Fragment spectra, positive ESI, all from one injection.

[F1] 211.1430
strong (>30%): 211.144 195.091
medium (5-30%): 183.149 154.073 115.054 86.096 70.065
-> The ion is C11H19N2O2+. RT 266 s.

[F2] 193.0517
strong (>30%): 157.075 [C10H9N2+ loss of HCl] 130.065 [C9H8N+ loss of CH2ClN]
weak (<5%): 106.998
-> Ion C10H10ClN2+, likely [M+H]+ of C10H9ClN2; structure open. Confidence 0.75. RT 273 s.

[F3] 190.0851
strong (>30%): 157.075 130.065 [C9H8N+ loss of C2H4O2]
medium (5-30%): 144.081 [C10H10N+ loss of CH2O2]
weak (<5%): 103.053 [C8H7+ loss of C3H5NO2]
-> Ion C11H12NO2+, likely [M+H]+ of C11H11NO2; structure open. Confidence 0.97. RT 296 s.
Structure candidates for C11H11NO2 [M+H]+, most likely first: Indole-3-propionic acid, O=C(O)CCc1c[nH]c2ccccc12, p=32%; something else, p=68%

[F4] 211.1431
strong (>30%): 211.144 [C11H19N2O2+ (precursor)]
medium (5-30%): 183.149 [C10H19N2O+ loss of CO] 154.072 98.059 [C5H8NO+] 70.064 [C4H8N+]
-> [M+H]+ of C11H18N2O2; a weak lead is Cyclo(proline-leucine), CC(C)CC1NC(=O)C2CCCN2C1=O or something close to it. Confidence 0.58. RT 298 s.
Structure candidates for C11H18N2O2 [M+H]+, most likely first: Cyclo(proline-leucine), CC(C)CC1NC(=O)C2CCCN2C1=O, p=58%; something else, p=42%

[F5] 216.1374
strong (>30%): 216.138 [C14H18NO+ (precursor)] 173.083 [C11H11NO+•]
medium (5-30%): 214.123 186.091 [C12H12NO+ loss of C2H6] 144.080 [C10H10N+ loss of C4H8O]
weak (<5%): 159.067
-> Tentatively 2-butyl-3-methyl-1H-quinolin-4-one, CCCCc1[nH]c2ccccc2c(=O)c1C (C14H17NO, [M+H]+). Confidence 0.68. RT 383 s.
Structure candidates for C14H17NO [M+H]+, most likely first: 2-butyl-3-methyl-1H-quinolin-4-one, CCCCc1[nH]c2ccccc2c(=O)c1C, p=68%; something else, p=32%

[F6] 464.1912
strong (>30%): 464.193 [C24H26N5O5+ (precursor)] 291.145 [C14H19N4O3+]
medium (5-30%): 275.114 [C13H15N4O3+] 261.098 [C12H13N4O3+] 245.103 [C12H13N4O2+] 230.116 174.055 [C10H8NO2+] 123.066 [C5H7N4+]
-> Best ion formula, uncertain: C24H26N5O5+. Confidence 0.60. RT 387 s.

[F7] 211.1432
strong (>30%): 211.143 [C11H19N2O2+ (precursor)]
medium (5-30%): 154.072 [C7H10N2O2+•] 98.059 [C5H8NO+] 70.065 [C4H8N+]
-> [M+H]+ of C11H18N2O2; a weak lead is Cyclo(proline-leucine), CC(C)CC1NC(=O)C2CCCN2C1=O or something close to it. Confidence 0.52. RT 393 s.
Structure candidates for C11H18N2O2 [M+H]+, most likely first: Cyclo(proline-leucine), CC(C)CC1NC(=O)C2CCCN2C1=O, p=44%; something else, p=56%

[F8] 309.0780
strong (>30%): 309.079 [C18H14ClN2O+ (precursor)]
medium (5-30%): 274.110 [C18H14N2O+•] 246.115 [C17H14N2+•]
weak (<5%): 290.212 130.065 [C9H8N+]
-> Best ion formula, uncertain: C18H14ClN2O+. Confidence 0.61. RT 427 s.

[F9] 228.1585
strong (>30%): 127.111 [C8H15O+] 102.055 [C4H8NO2+]
medium (5-30%): 210.149 [C12H20NO2+ loss of H2O] 184.075 173.083 159.068 144.045 74.060 [C3H8NO+]
weak (<5%): 198.091
-> Tentatively C8-homoserine lactone, CCCCCCCC(=O)NC1CCOC1=O (C12H21NO3, [M+H]+). Class: Carboxylic acids and derivatives. Confidence 0.63. RT 453 s.
Structure candidates for C12H21NO3 [M+H]+, most likely first: C8-homoserine lactone, CCCCCCCC(=O)NC1CCOC1=O, p=63%; CCCCC(C)CC(=O)NC1CCOC1=O (in silico), p=3%; something else, p=34%

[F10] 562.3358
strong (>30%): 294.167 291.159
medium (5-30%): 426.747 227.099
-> Candidate ion formulas, none certain: C31H48NO8+ (score 0.23, explains 86%). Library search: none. RT 464 s.

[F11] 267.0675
strong (>30%): 267.068 [C16H12ClN2+ (precursor)] 232.099 [C16H12N2+•]
-> Ion C16H12ClN2+, likely [M+H]+ of C16H11ClN2; structure open. Confidence 0.75. RT 533 s.

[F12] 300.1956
strong (>30%): 300.196 [C19H26NO2+ (precursor)] 174.091 [C11H12NO+] 102.055 [C4H8NO2+]
medium (5-30%): 282.205
weak (<5%): 74.023 [C2H4NO2+]
-> Ion C19H26NO2+, likely [M+H]+ of C19H25NO2; structure open. A better scan would help confirm this. Confidence 0.80. RT 575 s.

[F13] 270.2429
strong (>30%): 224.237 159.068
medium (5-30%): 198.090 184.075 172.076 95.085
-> Ion C16H32NO2+, likely [M+H]+ of C16H31NO2; structure open. RT 595 s.

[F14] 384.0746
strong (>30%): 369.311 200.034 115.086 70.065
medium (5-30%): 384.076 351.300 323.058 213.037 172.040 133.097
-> Fragments with one fitting formula: 115.086 C5H11N2O+, 70.065 C4H8N+. Commonly read as 70.065 (proline immonium), though other structures fit. Candidate ion formulas, none certain: C17H14N5O4S+ (score 0.19, explains 78%). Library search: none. RT 617 s.

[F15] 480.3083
strong (>30%): 480.307 [C23H47NO7P+ (precursor)] 339.289 [C21H39O3+]
medium (5-30%): 462.297 [C23H45NO6P+ loss of H2O] 95.085 [C7H11+]
weak (<5%): 109.101 [C8H13+]
-> Probably LPE 18:1, C23H46NO7P, as [M+H]+. Confidence 0.82. RT 712 s.

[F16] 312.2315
strong (>30%): 312.232 [C21H30NO+ (precursor)]
medium (5-30%): 186.091 [C12H12NO+] 173.083 [C11H11NO+•]
weak (<5%): 228.138 [C15H18NO+ loss of C6H12] 214.123 [C14H16NO+ loss of C7H14] 200.107 [C13H14NO+] 174.088 144.081 [C10H10N+]
-> [M+H]+ of C21H29NO; a weak lead is CCCCCCCCC=CCc1[nH]c2ccccc2c(=O)c1C or something close to it. Confidence 0.55. RT 735 s.
Structure candidates for C21H29NO [M+H]+, most likely first: CCCCCCCCC=CCc1[nH]c2ccccc2c(=O)c1C, p=55%; CCCCCCCC=CCCc1cc(=O)c2ccccc2n1C (in silico), p=4%; something else, p=41%

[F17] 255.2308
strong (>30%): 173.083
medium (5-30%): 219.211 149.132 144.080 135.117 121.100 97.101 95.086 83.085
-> Best ion formula, uncertain: C16H31O2+. Much of the strong signal is not assigned to this ion. RT 803 s.

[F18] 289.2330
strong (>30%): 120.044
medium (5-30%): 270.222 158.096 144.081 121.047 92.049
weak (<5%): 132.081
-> Best ion formula, uncertain: C19H30NO+. The selected precursor is its M+1 isotope peak. Confidence 0.72. RT 830 s.

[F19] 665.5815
strong (>30%): 665.583 [C40H77N2O5+ (precursor)] 115.086 [C5H11N2O+]
medium (5-30%): 352.284 [C21H38NO3+] 70.065 [C4H8N+]
weak (<5%): 237.221 [C16H29O+]
-> Ion C40H77N2O5+, likely [M+H]+ of C40H76N2O5; structure open. Confidence 0.80. RT 1093 s.
Structure candidates for C40H76N2O5 [M+H]+, most likely first: CCCCCCCCCC=CCCCCCCCC(=O)OC(CCCCCCCC)CCCCCCC(=O)NC(CCCN)C(=O)O, p=11%; CCCCCCCCCCCCCC(CC(=O)NC(CCCN)C(=O)O)OC(=O)CCCCCCCCCC1CC1CCCCCC, p=10%; CCCCCCC=CCCCCCCCC(=O)OC(CCCCCCCCCC)CCCCCCCC(=O)NC(CCCN)C(=O)O, p=8%; CCCCCCCCC=CCCCC(CCCCCCCC(=O)NC(CCCN)C(=O)O)OC(=O)CCCCCCCCCCCC, p=3%; something else, p=68%

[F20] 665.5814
strong (>30%): 665.581 [C40H77N2O5+ (precursor)] 115.086 [C5H11N2O+]
medium (5-30%): 369.310 [C21H41N2O3+] 352.285 [C21H38NO3+] 159.076 [C6H11N2O3+] 133.097 [C5H13N2O2+] 70.065 [C4H8N+]
weak (<5%): 333.289 [C21H37N2O+]
-> [M+H]+ of C40H76N2O5; a weak lead is CCCCCCCCCC=CCCCCCCCCCC(=O)OC(CCCCCC)CCCCCCC(=O)NC(CCCN)C(=O)O or something close to it. Confidence 0.53. RT 1165 s.

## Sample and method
Organism or sample type: Burkholderia ambifaria
Instrument: impact II
Sample: time: 48 h; strain: HI4274; medium: LB; extract: ethyl acetate
Study: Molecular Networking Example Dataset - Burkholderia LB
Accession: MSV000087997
